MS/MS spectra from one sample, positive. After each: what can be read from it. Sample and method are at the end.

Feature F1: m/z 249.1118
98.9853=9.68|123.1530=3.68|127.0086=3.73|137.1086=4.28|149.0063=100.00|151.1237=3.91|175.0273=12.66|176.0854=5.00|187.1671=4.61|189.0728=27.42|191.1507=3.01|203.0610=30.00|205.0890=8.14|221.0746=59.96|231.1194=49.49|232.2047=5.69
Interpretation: The ion is C14H17O4+. A better scan would help confirm this. Much of the strong signal is not assigned to this ion. It comes off at 5.7 min.

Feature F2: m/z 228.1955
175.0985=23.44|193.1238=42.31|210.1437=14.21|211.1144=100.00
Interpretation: Ion formula probably C13H26NO2+. A better scan would help confirm this. Much of the strong signal is not assigned to this ion. It comes off at 5.7 min.

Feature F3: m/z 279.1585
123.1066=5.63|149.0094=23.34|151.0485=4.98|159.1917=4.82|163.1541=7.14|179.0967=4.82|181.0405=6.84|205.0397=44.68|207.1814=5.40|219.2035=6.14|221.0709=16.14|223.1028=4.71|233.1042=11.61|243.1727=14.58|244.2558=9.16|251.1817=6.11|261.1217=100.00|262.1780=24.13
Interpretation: The ion is C16H23O4+. A better scan would help confirm this. Much of the strong signal is not assigned to this ion. It comes off at 5.8 min.

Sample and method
Sample origin: Homo sapiens
Acquired on: LTQ Orbitrap Velos
Method: lipidomics, positive mode
Time: 3 hours
Treatment: MERS-CoV delta4b mutant infection
Material: Calu-3 2B4 cells
Title: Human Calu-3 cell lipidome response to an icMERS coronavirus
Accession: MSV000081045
